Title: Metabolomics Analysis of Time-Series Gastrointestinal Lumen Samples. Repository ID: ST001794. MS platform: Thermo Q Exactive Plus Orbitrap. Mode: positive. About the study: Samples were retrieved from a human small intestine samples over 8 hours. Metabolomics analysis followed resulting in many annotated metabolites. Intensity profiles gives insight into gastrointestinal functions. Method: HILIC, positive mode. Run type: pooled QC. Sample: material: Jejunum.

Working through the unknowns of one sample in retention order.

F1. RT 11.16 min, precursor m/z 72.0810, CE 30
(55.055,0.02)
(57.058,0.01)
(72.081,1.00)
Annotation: C4H10N+; most likely C4H9N as [M+H]+. No structure assigned. Estimated probability 0.92.
Assigned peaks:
m/z 55.055 C4H7+
m/z 72.081 precursor
Possible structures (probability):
0.25 Pyrrolidine, C1CCNC1 as [M+H]+
0.05 1-amino-2-methylpropan-2-ol, CC(C)(O)CN as [M+H-H2O]+
0.70 none of these

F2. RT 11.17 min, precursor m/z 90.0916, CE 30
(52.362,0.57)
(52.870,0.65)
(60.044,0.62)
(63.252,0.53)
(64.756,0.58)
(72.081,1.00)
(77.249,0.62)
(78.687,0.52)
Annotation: C4H12NO+; most likely C4H11NO as [M+H]+. No structure assigned. Some main peaks are unassigned, so the spectrum may be mixed.

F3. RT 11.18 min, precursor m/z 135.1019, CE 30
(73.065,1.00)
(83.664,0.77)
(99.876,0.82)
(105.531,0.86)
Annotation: Composition C6H15O3+; not identified further. This scan alone may not settle the call. Some main peaks are unassigned, so the spectrum may be mixed.

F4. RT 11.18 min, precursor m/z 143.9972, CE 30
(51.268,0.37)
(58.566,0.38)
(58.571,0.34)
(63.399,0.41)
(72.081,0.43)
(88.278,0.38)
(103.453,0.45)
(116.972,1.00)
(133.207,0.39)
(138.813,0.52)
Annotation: Reads as inorganic or metal-containing ion. This scan alone may not settle the call. Estimated probability 0.78.

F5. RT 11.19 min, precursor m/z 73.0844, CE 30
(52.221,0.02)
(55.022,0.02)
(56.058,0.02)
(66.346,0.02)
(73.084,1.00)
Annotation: Composition C4H10N+; not identified further. The selected precursor is its M+1 isotope peak.

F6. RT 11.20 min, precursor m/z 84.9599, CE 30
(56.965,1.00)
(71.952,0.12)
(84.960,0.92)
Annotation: Reads as inorganic or metal-containing ion. This scan alone may not settle the call. Estimated probability 0.78.

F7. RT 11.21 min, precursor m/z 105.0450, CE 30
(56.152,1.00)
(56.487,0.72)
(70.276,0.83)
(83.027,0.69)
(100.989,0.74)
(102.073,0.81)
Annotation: Tentative composition C6H5N2+. Some main peaks are unassigned, so the spectrum may be mixed.

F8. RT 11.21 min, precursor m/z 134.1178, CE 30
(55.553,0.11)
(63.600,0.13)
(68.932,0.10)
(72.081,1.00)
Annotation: C6H16NO2+; most likely C6H15NO2 as [M+H]+. No structure assigned. This scan alone may not settle the call. Estimated probability 0.83.
Assigned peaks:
m/z 72.081 C4H10N+
Possible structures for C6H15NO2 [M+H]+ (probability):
0.11 2-(2-(Dimethylamino)ethoxy)ethanol, CN(C)CCOCCO
0.04 2-(3-amino-2-methylpropoxy)ethanol, CC(CN)COCCO
0.85 none of these

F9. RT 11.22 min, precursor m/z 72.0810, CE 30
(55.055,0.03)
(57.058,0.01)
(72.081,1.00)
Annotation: C4H10N+; most likely C4H9N as [M+H]+. No structure assigned. Estimated probability 0.92.
Assigned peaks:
m/z 55.055 C4H7+
m/z 72.081 precursor
Possible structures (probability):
0.25 Pyrrolidine, C1CCNC1 as [M+H]+
0.05 1-amino-2-methylpropan-2-ol, CC(C)(O)CN as [M+H-H2O]+
0.70 none of these

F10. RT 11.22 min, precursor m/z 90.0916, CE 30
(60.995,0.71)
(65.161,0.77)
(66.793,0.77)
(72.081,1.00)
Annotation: C4H12NO+; most likely C4H11NO as [M+H]+. No structure assigned. Some main peaks are unassigned, so the spectrum may be mixed.

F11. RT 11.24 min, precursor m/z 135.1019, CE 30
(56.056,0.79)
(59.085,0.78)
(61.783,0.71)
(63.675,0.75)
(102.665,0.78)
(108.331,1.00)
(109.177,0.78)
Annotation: Tentative composition C6H15O3+. This scan alone may not settle the call. Some main peaks are unassigned, so the spectrum may be mixed.

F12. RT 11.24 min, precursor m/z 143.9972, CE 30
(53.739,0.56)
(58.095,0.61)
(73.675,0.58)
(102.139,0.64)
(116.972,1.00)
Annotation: Reads as inorganic or metal-containing ion. This scan alone may not settle the call. Estimated probability 0.78.

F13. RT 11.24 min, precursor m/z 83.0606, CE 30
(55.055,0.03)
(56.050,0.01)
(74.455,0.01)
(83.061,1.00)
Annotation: C4H7N2+; most likely C4H6N2 as [M+H]+. No structure assigned.

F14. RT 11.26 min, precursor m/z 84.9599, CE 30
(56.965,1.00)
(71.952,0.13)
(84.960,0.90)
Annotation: Reads as inorganic or metal-containing ion. This scan alone may not settle the call. Estimated probability 0.78.

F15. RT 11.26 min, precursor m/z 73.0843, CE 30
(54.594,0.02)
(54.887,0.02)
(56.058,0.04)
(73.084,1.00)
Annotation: Composition C4H10N+; not identified further. The selected precursor is its M+1 isotope peak.
